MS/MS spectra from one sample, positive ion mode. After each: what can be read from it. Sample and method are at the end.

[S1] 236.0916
TOP, above 60% of base peak:
190.0861 [C11H12NO2+ loss of CH2O2], 236.0920 [C12H14NO4+ (precursor)]
HIGH, 25-60%:
136.0758 [C8H10NO+], 162.0913 [C10H12NO+ loss of C2H2O3], 164.0705 [C9H10NO2+ loss of C3H4O2], 148.0755 [C9H10NO+ loss of C3H4O3], 192.0651 [C10H10NO3+ loss of C2H4O]
MID, 5-25%:
218.0803, 178.0893, 208.0959, 218.1151, 84.9603, 162.0548 [C9H8NO2+ loss of C3H6O2], 176.0706 [C10H10NO2+ loss of C2H4O2], 160.0766 [C10H10NO+ loss of C2H4O3], 120.0477, 230.9575, 191.0819
Call: Ion C12H14NO4+, likely [M+H]+ of C12H13NO4; structure open. (p = 0.71). Eluted at 2.0 min.
Ranked candidates for C12H13NO4 [M+H]+: 4-(4-methoxy-2-methylanilino)-4-oxobut-2-enoic acid, COc1ccc(NC(=O)C=CC(=O)O)c(C)c1 (0.29) | not listed (0.71)

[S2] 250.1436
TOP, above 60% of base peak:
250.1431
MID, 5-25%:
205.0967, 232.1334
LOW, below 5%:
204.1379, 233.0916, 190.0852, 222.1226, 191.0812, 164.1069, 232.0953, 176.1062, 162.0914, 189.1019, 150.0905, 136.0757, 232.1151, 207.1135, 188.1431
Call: Composition C14H20NO3+; not identified further. Eluted at 2.3 min.

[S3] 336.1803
TOP, above 60% of base peak:
336.1813 [C18H26NO5+ (precursor)]
HIGH, 25-60%:
300.1595 [C18H22NO3+ loss of 2 H2O]
MID, 5-25%:
318.1705 [C18H24NO4+ loss of H2O], 230.1176 [C14H16NO2+], 290.1735
LOW, below 5%:
234.1133 [C13H16NO3+], 248.1287 [C14H18NO3+ loss of C4H8O2], 319.1278, 318.1386, 216.1025 [C13H14NO2+], 272.1645 [C17H22NO2+ loss of CH2O2 + H2O], 162.0912 [C10H12NO+], 291.1312, 274.1454, 301.1168, 272.1343, 85.0656 [C5H9O+], 202.1233 [C13H16NO+]
Call: Ion C18H26NO5+, likely [M+H]+ of C18H25NO5; structure open. (p = 0.81). Eluted at 2.4 min.

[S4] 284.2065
TOP, above 60% of base peak:
239.1489 [C10H23O6+ loss of C2H7N], 89.0602 [C4H9O2+]
HIGH, 25-60%:
133.0860
MID, 5-25%:
177.1125, 151.0967 [C6H15O4+]
LOW, below 5%:
195.1232
Call: [M+NH4]+ of C12H26O6; best candidate, uncertain: 3,6,9,12,15-Pentaoxaheptadecan-1-ol, CCOCCOCCOCCOCCOCCO. Likely class: Organooxygen compounds. (p = 0.55). Eluted at 2.4 min.
Ranked candidates for C12H26O6 [M+NH4]+: 3,6,9,12,15-Pentaoxaheptadecan-1-ol, CCOCCOCCOCCOCCOCCO (0.55) | not listed (0.45)

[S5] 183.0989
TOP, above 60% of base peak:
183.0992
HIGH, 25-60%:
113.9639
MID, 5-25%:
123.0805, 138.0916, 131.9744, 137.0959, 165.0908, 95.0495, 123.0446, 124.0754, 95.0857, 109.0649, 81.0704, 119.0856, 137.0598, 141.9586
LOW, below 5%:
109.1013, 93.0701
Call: Composition C6H11N6O+; not identified further. Eluted at 2.4 min.

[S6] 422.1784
TOP, above 60% of base peak:
150.0913 [C9H12NO+], 122.0602 [C7H8NO+]
HIGH, 25-60%:
422.1826 [C19H29NNaO8+ (precursor)]
MID, 5-25%:
94.0657 [C6H8N+]
Call: [M+Na]+ of C19H29NO8; a weak lead is Onetine, CC1CC(O)(C(C)O)C(=O)OC2CCN(C)CC=C(COC(=O)C1(C)O)C2=O or something close to it. Likely class: Macrolides and analogues. Another ion of the same compound would help confirm this. (p = 0.58). Eluted at 2.6 min.

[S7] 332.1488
TOP, above 60% of base peak:
332.1497 [C18H22NO5+ (precursor)]
MID, 5-25%:
314.1394 [C18H20NO4+ loss of H2O], 107.0494 [C7H7O+]
LOW, below 5%:
152.0706 [C8H10NO2+], 296.1291 [C18H18NO3+ loss of 2 H2O], 127.0391 [C6H7O3+], 315.1334, 297.0934, 314.1078, 288.1636, 181.0854 [C10H13O3+], 315.0967, 287.1031, 85.0288 [C4H5O2+], 153.0550 [C8H9O3+], 270.1497 [C17H20NO2+ loss of CH2O3], 136.0391 [C7H6NO2+], 271.1084
Call: Ion C18H22NO5+, likely [M+H]+ of C18H21NO5; structure open. (p = 0.90). Eluted at 2.6 min.
Ranked candidates for C18H21NO5 [M+H]+: Tazettine, COC1C=CC23c4cc5c(cc4COC2(O)CN(C)C3C1)OCO5 (0.34) | COc1ccc2c3c1OC1C(=O)CC(O)C4(O)C(C2)N(C)CCC314 (0.18) | CN1CCC23c4c5ccc(O)c4OC2(CO)C(=O)CCC3(O)C1C5 (0.04) | CN1CCC23c4c5ccc(CO)c4OC2C(=O)CC(O)C3(O)C1C5 (0.04) | not listed (0.40)

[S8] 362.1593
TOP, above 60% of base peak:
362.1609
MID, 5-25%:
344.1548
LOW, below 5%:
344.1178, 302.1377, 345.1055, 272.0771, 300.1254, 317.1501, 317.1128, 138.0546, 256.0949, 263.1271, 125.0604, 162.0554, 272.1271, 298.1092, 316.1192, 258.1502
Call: Ion formula probably C19H24NO6+. A better scan would help confirm this. Eluted at 2.6 min.

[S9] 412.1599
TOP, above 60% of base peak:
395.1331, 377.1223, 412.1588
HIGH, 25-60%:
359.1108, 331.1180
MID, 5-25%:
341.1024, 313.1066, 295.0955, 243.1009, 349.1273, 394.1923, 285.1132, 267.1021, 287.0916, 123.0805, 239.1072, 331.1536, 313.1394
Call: Ion C19H26NO9+, likely [M+NH4]+ of C19H22O9; structure open. Eluted at 2.7 min.

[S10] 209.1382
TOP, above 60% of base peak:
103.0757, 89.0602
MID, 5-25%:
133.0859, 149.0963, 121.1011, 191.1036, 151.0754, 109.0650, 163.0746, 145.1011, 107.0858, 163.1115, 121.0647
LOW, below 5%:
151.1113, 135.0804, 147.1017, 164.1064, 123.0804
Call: Candidate ion formulas, none certain: C9H21O5+ 0.78. The first would be C9H20O5 as [M+H]+. Under C9H21O5+: peaks explained: 147.1017 C7H15O3+, 123.0804 C8H11O+, 121.0647 C8H9O+, 109.0650 C7H9O+, 107.0858 C8H11+, 103.0757 C5H11O2+, 89.0602 C4H9O2+. Eluted at 2.8 min.

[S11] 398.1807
TOP, above 60% of base peak:
398.1828 [C19H28NO8+ (precursor)]
MID, 5-25%:
168.1020 [C9H14NO2+], 150.0913 [C9H12NO+], 122.0602 [C7H8NO+], 363.1101, 345.1335 [C19H21O6+ loss of 2 H2O + NH3], 363.1481, 381.1136
LOW, below 5%:
381.1585, 335.1135 [C17H19O7+ loss of C2H9NO], 139.0759 [C8H11O2+], 327.1256, 243.1021, 245.1176 [C15H17O3+], 299.1288 [C18H19O4+ loss of CH9NO4], 335.1510, 109.0654 [C7H9O+], 94.0657 [C6H8N+]
Call: Ion C19H28NO8+, likely [M+H]+ of C19H27NO8; structure open. (p = 0.80). Eluted at 2.8 min.

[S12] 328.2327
TOP, above 60% of base peak:
283.1750 [C12H27O7+ loss of C2H7N], 89.0602 [C4H9O2+], 133.0860
MID, 5-25%:
177.1122 [C8H17O4+], 293.1011, 239.1490 [C10H23O6+ loss of C4H11NO], 195.1227 [C8H19O5+]
LOW, below 5%:
293.1374, 300.1606, 310.1442
Call: [M+NH4]+ of C14H30O7; best candidate, uncertain: CCOCCOCCOCCOCCOCCOCCO. Likely class: Organooxygen compounds. (p = 0.62). Eluted at 2.9 min.
Ranked candidates for C14H30O7 [M+NH4]+: CCOCCOCCOCCOCCOCCOCCO (0.62) | not listed (0.38)

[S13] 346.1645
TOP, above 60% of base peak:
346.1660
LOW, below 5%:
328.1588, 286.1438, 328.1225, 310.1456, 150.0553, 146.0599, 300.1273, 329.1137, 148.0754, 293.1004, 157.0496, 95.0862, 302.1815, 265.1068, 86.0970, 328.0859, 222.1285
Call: Ion formula probably C19H24NO5+. Eluted at 2.9 min.

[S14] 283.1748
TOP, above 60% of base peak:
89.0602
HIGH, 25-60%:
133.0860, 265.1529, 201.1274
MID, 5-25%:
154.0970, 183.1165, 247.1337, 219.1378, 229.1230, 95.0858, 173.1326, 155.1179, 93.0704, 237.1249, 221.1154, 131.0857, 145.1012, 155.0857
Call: By mass alone: 155.1179 C8H15N2O+, 95.0858 C7H11+, 93.0704 C7H9+, 89.0602 C4H9O2+. Eluted at 2.9 min.

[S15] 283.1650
TOP, above 60% of base peak:
283.1651 [C14H23N2O4+ (precursor)]
HIGH, 25-60%:
89.0603
MID, 5-25%:
133.0860, 201.1272, 265.1568, 154.0973, 183.1165, 105.0703 [C8H9+], 247.1340
LOW, below 5%:
219.1387, 131.0856 [C10H11+], 145.1009, 173.1328 [C13H17+], 177.0914 [C11H13O2+], 119.0860 [C9H11+], 155.1182 [C8H15N2O+], 135.0806, 159.1171 [C12H15+]
Call: Ion C14H23N2O4+, likely [M+H]+ of C14H22N2O4; structure open. A better scan would help confirm this. (p = 0.77). Eluted at 2.9 min.

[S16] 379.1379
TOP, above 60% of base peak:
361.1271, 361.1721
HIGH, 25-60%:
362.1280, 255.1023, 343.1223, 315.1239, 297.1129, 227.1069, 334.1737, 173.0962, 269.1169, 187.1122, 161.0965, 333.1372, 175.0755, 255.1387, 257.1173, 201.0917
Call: Precursor loses CH2O2 + H2O to 315.1239. Eluted at 3.0 min.

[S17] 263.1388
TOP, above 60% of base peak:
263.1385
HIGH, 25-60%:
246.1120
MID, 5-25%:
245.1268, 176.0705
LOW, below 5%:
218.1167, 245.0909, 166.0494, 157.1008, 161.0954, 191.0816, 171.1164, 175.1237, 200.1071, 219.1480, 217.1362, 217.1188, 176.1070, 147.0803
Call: Ion C14H19N2O3+, likely [M+H]+ of C14H18N2O3; structure open. Eluted at 3.0 min.

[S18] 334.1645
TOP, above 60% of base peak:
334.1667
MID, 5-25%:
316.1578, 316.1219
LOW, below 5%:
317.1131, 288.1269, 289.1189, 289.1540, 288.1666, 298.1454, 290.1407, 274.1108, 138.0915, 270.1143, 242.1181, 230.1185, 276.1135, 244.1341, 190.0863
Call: Ion C18H24NO5+, likely [M+H]+ of C18H23NO5; structure open. Eluted at 3.0 min.

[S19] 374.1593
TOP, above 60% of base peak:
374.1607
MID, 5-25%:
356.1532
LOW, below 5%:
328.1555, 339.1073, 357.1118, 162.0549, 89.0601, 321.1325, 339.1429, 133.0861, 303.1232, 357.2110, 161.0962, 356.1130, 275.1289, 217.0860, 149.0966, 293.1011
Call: Ion formula probably C20H24NO6+. Eluted at 3.0 min.

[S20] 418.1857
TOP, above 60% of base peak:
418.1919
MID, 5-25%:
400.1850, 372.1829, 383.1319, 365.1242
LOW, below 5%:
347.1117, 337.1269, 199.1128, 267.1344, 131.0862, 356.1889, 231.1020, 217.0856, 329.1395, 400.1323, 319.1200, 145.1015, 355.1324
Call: By mass alone: 131.0862 C10H11+. Eluted at 3.1 min.

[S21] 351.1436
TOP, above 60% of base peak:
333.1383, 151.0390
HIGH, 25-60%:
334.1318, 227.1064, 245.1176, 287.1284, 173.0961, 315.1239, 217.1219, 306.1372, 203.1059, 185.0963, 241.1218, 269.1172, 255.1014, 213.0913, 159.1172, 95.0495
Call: Precursor loses 2 H2O to 315.1239, CH2O2 + H2O to 287.1284. By mass alone: 173.0961 C12H13O+, 159.1172 C12H15+, 151.0390 C8H7O3+, 95.0495 C6H7O+. Eluted at 3.1 min.

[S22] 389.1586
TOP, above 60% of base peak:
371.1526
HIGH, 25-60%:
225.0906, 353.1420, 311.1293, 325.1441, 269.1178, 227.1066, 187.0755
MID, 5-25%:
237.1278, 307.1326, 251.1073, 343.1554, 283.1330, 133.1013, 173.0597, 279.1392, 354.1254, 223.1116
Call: Precursor loses CH2O2 to 343.1554, CH2O2 + H2O to 325.1441, C6H10O5 to 227.1066. Eluted at 3.2 min.

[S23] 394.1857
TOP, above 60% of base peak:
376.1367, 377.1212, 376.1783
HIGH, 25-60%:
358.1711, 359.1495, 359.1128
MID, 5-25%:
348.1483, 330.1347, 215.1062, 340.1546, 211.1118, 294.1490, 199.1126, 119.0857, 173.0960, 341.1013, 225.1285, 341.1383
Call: Ion formula probably C20H28NO7+. Eluted at 3.2 min.

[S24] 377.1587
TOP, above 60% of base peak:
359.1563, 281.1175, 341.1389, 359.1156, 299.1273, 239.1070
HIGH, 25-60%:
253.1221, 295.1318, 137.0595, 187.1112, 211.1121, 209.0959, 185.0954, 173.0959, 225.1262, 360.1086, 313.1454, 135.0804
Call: Composition C20H25O7+; not identified further. Eluted at 3.2 min.

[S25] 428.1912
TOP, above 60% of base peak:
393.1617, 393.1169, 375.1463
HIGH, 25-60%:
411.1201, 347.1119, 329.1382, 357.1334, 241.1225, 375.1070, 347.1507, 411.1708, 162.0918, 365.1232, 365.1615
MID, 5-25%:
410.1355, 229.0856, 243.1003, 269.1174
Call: Composition C20H30NO9+; not identified further. Eluted at 3.2 min.

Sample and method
Source given for the study: environmental samples
Instrument: Q Exactive
Preparation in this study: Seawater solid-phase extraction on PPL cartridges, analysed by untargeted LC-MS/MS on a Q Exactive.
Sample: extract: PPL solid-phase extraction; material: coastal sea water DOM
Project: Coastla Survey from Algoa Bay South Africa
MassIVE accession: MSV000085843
